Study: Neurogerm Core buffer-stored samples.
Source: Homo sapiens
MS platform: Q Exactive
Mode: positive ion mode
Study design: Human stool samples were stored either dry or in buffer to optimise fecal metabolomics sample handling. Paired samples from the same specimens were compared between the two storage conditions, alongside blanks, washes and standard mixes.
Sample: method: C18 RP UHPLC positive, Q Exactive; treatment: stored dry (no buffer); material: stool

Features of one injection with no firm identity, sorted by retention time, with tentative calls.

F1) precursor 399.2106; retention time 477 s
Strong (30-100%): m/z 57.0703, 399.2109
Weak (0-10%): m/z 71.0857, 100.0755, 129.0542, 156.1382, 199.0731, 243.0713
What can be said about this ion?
Fragments with one fitting formula: 156.1382 C9H18NO+, 57.0703 C4H9+. Formula candidates: C19H31N2O7+ (79% of fragment height). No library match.

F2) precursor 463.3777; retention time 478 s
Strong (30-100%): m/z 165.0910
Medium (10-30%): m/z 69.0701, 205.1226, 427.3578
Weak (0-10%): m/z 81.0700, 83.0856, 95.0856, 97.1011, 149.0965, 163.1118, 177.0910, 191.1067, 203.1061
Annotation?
Tentatively Cc1c(C)c2c(c(C)c1O)CCC(C)(CCCC(C)CCCC(C)(O)CCCC(C)(C)O)O2 or a related isomer (C29H50O4, [M+H]+). Likely class: Prenol lipids. Confidence 0.51.
Ranked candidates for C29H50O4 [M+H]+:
0.15 Cc1c(C)c2c(c(C)c1O)CCC(C)(CCCC(C)CCCC(C)(O)CCCC(C)(C)O)O2
0.05 Cc1c(C)c2c(c(C)c1O)CCC(C)(CCCC(C)CC(O)CC(C)CCCC(C)(C)O)O2
0.80 other
Fragment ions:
69.0701 = C5H9+
83.0856 = C6H11+
95.0856 = C7H11+
97.1011 = C7H13+
149.0965 = C10H13O+
165.0910 = C10H13O2+
177.0910 = C11H13O2+
191.1067 = C12H15O2+
203.1061 = C13H15O2+
205.1226 = C13H17O2+
427.3578 = C29H47O2+ (loss of 2 H2O)

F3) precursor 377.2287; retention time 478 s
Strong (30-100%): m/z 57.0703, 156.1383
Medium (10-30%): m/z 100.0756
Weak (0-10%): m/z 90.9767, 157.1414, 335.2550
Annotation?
Fragments with one fitting formula: 156.1383 C9H18NO+, 100.0756 C5H10NO+, 57.0703 C4H9+. Formula candidates: C17H33N2O7+ (75% of fragment height). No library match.

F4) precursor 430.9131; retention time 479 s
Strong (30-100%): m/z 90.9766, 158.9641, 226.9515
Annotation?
Probably not a sample metabolite as such: salt cluster ion, C6H6O12Na7+. Confidence 0.84.

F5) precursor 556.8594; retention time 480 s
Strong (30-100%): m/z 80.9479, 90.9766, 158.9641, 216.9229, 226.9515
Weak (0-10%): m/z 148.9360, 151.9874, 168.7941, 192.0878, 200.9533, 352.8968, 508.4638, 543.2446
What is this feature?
Reads as inorganic or metal-containing ion. Confidence 0.80.

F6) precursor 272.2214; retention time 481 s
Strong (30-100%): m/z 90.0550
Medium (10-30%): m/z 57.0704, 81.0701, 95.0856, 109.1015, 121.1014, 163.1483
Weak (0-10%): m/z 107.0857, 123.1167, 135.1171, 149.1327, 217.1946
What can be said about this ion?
Likely 2-(dodecanoylamino)propanoic acid, CCCCCCCCCCCC(=O)NC(C)C(=O)O or a close isomer (C15H29NO3, [M+H]+). Likely class: Carboxylic acids and derivatives. Confidence 0.79.
Ranked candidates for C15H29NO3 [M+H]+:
0.19 2-(dodecanoylamino)propanoic acid, CCCCCCCCCCCC(=O)NC(C)C(=O)O
0.17 N-Dodecanoyl-N-methylglycine, CCCCCCCCCCCC(=O)N(C)CC(=O)O
0.64 other
Fragment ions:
57.0704 = C4H9+
81.0701 = C6H9+
90.0550 = C3H8NO2+
95.0856 = C7H11+
107.0857 = C8H11+
109.1015 = C8H13+
121.1014 = C9H13+
123.1167 = C9H15+
135.1171 = C10H15+
149.1327 = C11H17+
163.1483 = C12H19+

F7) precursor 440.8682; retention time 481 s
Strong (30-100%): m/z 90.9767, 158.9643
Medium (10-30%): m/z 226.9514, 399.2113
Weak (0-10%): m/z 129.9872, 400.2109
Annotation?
Reads as inorganic or metal-containing ion. Confidence 0.80.

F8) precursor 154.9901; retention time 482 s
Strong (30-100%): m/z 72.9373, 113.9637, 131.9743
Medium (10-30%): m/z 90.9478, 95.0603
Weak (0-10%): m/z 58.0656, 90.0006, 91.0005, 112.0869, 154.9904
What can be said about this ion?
Reads as inorganic or metal-containing ion. Confidence 0.80.

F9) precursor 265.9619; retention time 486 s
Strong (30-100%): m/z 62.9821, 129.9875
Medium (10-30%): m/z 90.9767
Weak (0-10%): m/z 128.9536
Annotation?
Reads as inorganic or metal-containing ion. Confidence 0.80.

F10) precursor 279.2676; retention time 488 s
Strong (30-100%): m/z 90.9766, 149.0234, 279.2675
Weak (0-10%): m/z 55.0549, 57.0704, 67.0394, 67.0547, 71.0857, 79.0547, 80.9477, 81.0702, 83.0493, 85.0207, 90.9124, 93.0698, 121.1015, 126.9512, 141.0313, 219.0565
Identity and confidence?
Composition C19H35O+; not identified further. A better scan would help confirm this. Some main peaks are unassigned, so the spectrum may be mixed.

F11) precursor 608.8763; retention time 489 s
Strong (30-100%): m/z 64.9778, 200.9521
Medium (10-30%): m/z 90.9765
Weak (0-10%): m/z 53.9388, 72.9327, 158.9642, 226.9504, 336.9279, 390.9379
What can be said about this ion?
Reads as inorganic or metal-containing ion. Confidence 0.80.

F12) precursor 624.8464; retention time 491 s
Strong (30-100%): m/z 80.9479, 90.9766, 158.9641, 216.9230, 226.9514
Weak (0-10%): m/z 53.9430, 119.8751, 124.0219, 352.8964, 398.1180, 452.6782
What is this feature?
Reads as inorganic or metal-containing ion. Confidence 0.80.

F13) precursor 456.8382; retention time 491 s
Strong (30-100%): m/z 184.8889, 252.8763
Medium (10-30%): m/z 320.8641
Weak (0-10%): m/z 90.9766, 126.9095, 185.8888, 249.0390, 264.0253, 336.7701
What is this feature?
Reads as inorganic or metal-containing ion. Confidence 0.80.

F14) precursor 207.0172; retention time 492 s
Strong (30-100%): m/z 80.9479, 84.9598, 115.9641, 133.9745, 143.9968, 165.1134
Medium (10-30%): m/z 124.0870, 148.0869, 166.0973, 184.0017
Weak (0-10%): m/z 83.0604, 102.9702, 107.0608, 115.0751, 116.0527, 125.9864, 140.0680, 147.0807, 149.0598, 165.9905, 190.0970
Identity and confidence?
Fragments with one fitting formula: 83.0604 C4H7N2+. Formula: undetermined. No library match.

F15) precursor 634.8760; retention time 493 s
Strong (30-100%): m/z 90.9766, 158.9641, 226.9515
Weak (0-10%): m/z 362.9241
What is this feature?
Reads as inorganic or metal-containing ion. Confidence 0.80.
